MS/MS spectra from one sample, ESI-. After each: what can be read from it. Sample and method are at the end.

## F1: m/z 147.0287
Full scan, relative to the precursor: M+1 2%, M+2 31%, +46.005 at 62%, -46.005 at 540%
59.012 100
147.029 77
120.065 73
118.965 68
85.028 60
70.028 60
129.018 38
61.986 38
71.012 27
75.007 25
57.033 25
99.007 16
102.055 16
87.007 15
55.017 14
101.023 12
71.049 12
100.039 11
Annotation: Ion formula probably C5H7O5-. Estimated probability 0.71. RT = 155 s CE 30.
Assigned peaks: 55.017 C3H3O- (loss of C2H4O4) | 57.033 C3H5O- (loss of C2H2O4) | 59.012 C2H3O2- (loss of C3H4O3) | 71.012 C3H3O2- (loss of C2H4O3) | 75.007 C2H3O3- (loss of C3H4O2) | 85.028 C4H5O2- (loss of CH2O3) | 87.007 C3H3O3- (loss of C2H4O2) | 99.007 C4H3O3- (loss of CH4O2) | 101.023 C4H5O3- (loss of CH2O2) | 129.018 C5H5O4- (loss of H2O) | 147.029 C5H7O5- precursor

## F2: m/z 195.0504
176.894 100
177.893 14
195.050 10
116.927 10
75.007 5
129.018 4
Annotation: Ion formula probably C6H11O7-. This spectrum alone may not be enough to confirm it. The spectrum may be mixed. RT = 173 s CE 30.

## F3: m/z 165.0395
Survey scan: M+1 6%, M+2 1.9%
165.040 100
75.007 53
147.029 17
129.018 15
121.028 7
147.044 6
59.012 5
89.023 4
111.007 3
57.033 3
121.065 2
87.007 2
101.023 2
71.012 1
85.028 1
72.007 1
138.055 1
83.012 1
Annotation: Tentatively Xylonic acid, O=C(O)C(O)C(O)C(O)CO or a related isomer (C5H10O6, [M-H]-). Estimated probability 0.51. RT = 176 s CE 30.
Assigned peaks: 57.033 C3H5O- (loss of C2H4O5) | 59.012 C2H3O2- (loss of C3H6O4) | 75.007 C2H3O3- (loss of C3H6O3) | 89.023 C3H5O3- (loss of C2H4O3) | 111.007 C5H3O3- (loss of 3 H2O) | 129.018 C5H5O4- (loss of 2 H2O) | 147.029 C5H7O5- (loss of H2O) | 165.040 C5H9O6- precursor
Ranked candidates for C5H10O6 [M-H]-: Xylonic acid, O=C(O)C(O)C(O)C(O)CO: 0.46 | something else: 0.54

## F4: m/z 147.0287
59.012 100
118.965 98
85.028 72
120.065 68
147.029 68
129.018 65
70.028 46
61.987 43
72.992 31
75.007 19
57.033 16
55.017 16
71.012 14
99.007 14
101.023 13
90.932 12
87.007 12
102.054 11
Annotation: Ion formula probably C5H7O5-. Estimated probability 0.71. The spectrum may be mixed. RT = 202 s CE 30.
Assigned peaks: 55.017 C3H3O- (loss of C2H4O4) | 57.033 C3H5O- (loss of C2H2O4) | 59.012 C2H3O2- (loss of C3H4O3) | 71.012 C3H3O2- (loss of C2H4O3) | 72.992 C2HO3- (loss of C3H6O2) | 75.007 C2H3O3- (loss of C3H4O2) | 85.028 C4H5O2- (loss of CH2O3) | 87.007 C3H3O3- (loss of C2H4O2) | 99.007 C4H3O3- (loss of CH4O2) | 101.023 C4H5O3- (loss of CH2O2) | 129.018 C5H5O4- (loss of H2O) | 147.029 C5H7O5- precursor

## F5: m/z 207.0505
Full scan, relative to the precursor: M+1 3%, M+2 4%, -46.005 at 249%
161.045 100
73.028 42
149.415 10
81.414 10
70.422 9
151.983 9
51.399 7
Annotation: The ion is C7H11O7-. Estimated probability 0.92. RT = 211 s CE 30.
Assigned peaks: 73.028 C3H5O2- (loss of C4H6O5) | 161.045 C6H9O5- (loss of CH2O2)

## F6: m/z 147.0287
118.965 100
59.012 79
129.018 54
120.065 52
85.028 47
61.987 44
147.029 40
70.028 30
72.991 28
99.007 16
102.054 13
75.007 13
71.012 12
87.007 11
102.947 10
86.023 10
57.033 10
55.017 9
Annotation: Ion formula probably C5H7O5-. Estimated probability 0.71. The spectrum may be mixed. RT = 227 s CE 30.
Assigned peaks: 55.017 C3H3O- (loss of C2H4O4) | 57.033 C3H5O- (loss of C2H2O4) | 59.012 C2H3O2- (loss of C3H4O3) | 71.012 C3H3O2- (loss of C2H4O3) | 72.991 C2HO3- (loss of C3H6O2) | 75.007 C2H3O3- (loss of C3H4O2) | 85.028 C4H5O2- (loss of CH2O3) | 87.007 C3H3O3- (loss of C2H4O2) | 99.007 C4H3O3- (loss of CH4O2) | 129.018 C5H5O4- (loss of H2O) | 147.029 C5H7O5- precursor

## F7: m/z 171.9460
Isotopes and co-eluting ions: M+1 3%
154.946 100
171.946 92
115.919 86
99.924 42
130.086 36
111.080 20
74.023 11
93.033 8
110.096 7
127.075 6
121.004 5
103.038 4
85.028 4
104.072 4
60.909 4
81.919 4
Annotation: Not annotated. RT = 283 s CE 30.

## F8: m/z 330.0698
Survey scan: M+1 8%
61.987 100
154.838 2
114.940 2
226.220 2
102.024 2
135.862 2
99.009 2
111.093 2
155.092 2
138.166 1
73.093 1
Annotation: Reads as inorganic or metal-containing ion. Estimated probability 0.65. RT = 305 s CE 30.

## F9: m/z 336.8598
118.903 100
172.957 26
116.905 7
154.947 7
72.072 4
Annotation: Reads as inorganic or metal-containing ion. Estimated probability 0.65. RT = 315 s CE 30.

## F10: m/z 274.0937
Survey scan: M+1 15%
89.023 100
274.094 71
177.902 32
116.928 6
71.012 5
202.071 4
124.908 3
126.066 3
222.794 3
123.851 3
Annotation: Low-mass fragments fit 89.023 C3H5O3-, 71.012 C3H3O2-. Often a marker: 89.023 (lactate); isomers are possible. RT = 315 s CE 30.

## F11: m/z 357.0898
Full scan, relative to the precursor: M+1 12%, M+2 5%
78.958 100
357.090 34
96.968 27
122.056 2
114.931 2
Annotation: [M-H]- of C11H23N2O7PS, probably Phosphopantetheine, CC(C)(COP(=O)(O)O)C(O)C(=O)NCCC(=O)NCCS. Estimated probability 0.81. RT = 317 s CE 30.
Assigned peaks: 78.958 O3P- metaphosphate | 96.968 H2O4P- dihydrogen phosphate | 357.090 C11H22N2O7PS- precursor
Ranked candidates for C11H23N2O7PS [M-H]-: Phosphopantetheine, CC(C)(COP(=O)(O)O)C(O)C(=O)NCCC(=O)NCCS: 0.81 | something else: 0.19

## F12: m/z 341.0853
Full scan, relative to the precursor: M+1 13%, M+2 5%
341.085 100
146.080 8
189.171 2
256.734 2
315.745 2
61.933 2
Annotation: Low-mass fragments fit 146.080 C6H12NO3-. Candidate ion formulas, none certain: C9H18N4O8P-, score 0.27. RT = 324 s CE 30.

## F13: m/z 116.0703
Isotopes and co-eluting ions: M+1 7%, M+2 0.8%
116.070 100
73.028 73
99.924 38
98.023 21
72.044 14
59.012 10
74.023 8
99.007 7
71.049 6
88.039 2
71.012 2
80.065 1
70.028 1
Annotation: C5H10NO2-; most likely C5H11NO2 as [M-H]-. No structure assigned. Estimated probability 0.85. RT = 330 s CE 30.
Assigned peaks: 59.012 C2H3O2- (loss of C3H7N) | 71.049 C4H7O- (loss of CH3NO) | 72.044 C3H6NO- (loss of C2H4O) | 73.028 C3H5O2- (loss of C2H5N) | 74.023 C2H4NO2- (loss of C3H6) | 116.070 C5H10NO2- precursor

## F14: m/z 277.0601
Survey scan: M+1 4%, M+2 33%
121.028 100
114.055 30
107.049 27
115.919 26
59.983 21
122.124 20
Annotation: Low-mass fragments fit 114.055 C5H8NO2-. Candidate ion formulas, none certain: C16H9N2O3-, score 0.23. RT = 341 s CE 30.

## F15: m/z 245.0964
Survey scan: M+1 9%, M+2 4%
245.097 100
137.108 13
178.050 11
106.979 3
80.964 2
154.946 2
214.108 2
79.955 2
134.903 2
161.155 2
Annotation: Low-mass fragments fit 137.108 C8H13N2-. Candidate ion formulas, none certain: C10H17N2O3S-, score 0.12. RT = 347 s CE 30.

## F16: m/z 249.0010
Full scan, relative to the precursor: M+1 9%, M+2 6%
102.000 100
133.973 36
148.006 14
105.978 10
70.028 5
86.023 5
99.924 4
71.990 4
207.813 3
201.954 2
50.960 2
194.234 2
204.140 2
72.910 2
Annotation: Candidate ion formulas, none certain: C7H9N2O4S2-, score 0.42. RT = 349 s CE 30.

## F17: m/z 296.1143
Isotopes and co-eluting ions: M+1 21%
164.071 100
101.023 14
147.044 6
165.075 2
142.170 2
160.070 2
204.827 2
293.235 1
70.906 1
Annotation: C14H18NO6-; most likely C14H19NO6 as [M-H]-. No structure assigned. Estimated probability 0.89. RT = 350 s CE 30.
Assigned peaks: 101.023 C4H5O3- (loss of C10H13NO3) | 147.044 C9H7O2- (loss of C5H11NO4) | 164.071 C9H10NO2- (loss of C5H8O4)

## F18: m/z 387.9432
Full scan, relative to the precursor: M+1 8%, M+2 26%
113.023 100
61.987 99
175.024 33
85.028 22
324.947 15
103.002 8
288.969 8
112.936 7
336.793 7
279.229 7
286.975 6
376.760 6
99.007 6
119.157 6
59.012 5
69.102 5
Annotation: Low-mass fragments fit 113.023 C5H5O3-, 103.002 C3H3O4-, 59.012 C2H3O2-. Often a marker: 113.023 (hexuronic acid or hexose fragment); isomers are possible. RT = 352 s CE 30.

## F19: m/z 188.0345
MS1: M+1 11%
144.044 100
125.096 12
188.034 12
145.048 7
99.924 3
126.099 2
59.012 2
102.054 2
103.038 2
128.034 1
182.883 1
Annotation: C10H6NO3-; most likely C10H7NO3 as [M-H]-. No structure assigned. A better scan would help confirm this. Estimated probability 0.92. RT = 358 s CE 30.
Assigned peaks: 144.044 C9H6NO- (loss of CO2) | 188.034 C10H6NO3- precursor
Ranked candidates for C10H7NO3 [M-H]-: Kynurenic acid, O=C(O)c1cc(=O)c2ccccc2[nH]1: 0.14 | O=C(O)c1cc2ccccc2[nH]c1=O: 0.03 | something else: 0.83

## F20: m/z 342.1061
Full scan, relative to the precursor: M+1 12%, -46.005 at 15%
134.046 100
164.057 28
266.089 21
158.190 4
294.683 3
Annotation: Ion formula probably C12H16N5O7-. Estimated probability 0.79. RT = 361 s CE 30.
Assigned peaks: 134.046 C5H4N5- | 164.057 C6H6N5O- (loss of C6H10O6)

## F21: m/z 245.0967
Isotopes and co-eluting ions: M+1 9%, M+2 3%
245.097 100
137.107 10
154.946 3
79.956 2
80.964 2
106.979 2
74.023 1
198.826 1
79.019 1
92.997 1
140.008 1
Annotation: Low-mass fragments fit 137.107 C8H13N2-, 79.019 C5H3O-, 74.023 C2H4NO2-. Candidate ion formulas, none certain: C10H17N2O3S-, score 0.29. RT = 373 s CE 30.

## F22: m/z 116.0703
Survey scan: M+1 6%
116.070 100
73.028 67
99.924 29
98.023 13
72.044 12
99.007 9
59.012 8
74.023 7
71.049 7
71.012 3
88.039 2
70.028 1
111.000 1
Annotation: C5H10NO2-; most likely C5H11NO2 as [M-H]-. No structure assigned. Class: Carboxylic acids and derivatives. Estimated probability 0.74. RT = 375 s CE 30.
Assigned peaks: 59.012 C2H3O2- (loss of C3H7N) | 71.012 C3H3O2- (loss of C2H7N) | 71.049 C4H7O- (loss of CH3NO) | 72.044 C3H6NO- (loss of C2H4O) | 73.028 C3H5O2- (loss of C2H5N) | 74.023 C2H4NO2- (loss of C3H6) | 116.070 C5H10NO2- precursor
Ranked candidates for C5H11NO2 [M-H]-: 3-amino-2-methylbutanoic acid, CC(N)C(C)C(=O)O: 0.09 | 2-methyl-3-(methylamino)propanoic acid, CNCC(C)C(=O)O: 0.03 | something else: 0.88

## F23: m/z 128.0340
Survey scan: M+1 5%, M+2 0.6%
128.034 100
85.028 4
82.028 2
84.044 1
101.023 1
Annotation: The ion is C5H6NO3-. A better scan would help confirm this. Estimated probability 0.90. RT = 377 s CE 30.
Assigned peaks: 82.028 C4H4NO- (loss of CH2O2) | 84.044 C4H6NO- (loss of CO2) | 85.028 C4H5O2- (loss of HNCO) | 101.023 C4H5O3- (loss of HCN) | 128.034 C5H6NO3- precursor

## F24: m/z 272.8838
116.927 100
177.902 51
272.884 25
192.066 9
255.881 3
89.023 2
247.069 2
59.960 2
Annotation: Reads as inorganic or metal-containing ion. Estimated probability 0.80. RT = 377 s CE 30.

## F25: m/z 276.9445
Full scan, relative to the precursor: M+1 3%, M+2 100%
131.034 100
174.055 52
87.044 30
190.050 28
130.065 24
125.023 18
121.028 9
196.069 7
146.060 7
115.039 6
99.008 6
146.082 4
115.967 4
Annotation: Unassigned. RT = 387 s CE 30.

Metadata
Species: Mus musculus
Instrument: Thermo Q Exactive Orbitrap
Study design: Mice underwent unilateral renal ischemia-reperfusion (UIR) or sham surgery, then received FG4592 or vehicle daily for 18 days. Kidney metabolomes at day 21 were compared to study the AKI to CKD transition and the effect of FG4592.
Treatment: unilateral ischemia-reperfusion (UIR)
Material: kidney
Method: negative mode
Strain: C57BL/6
Time: day 21 after surgery
Title: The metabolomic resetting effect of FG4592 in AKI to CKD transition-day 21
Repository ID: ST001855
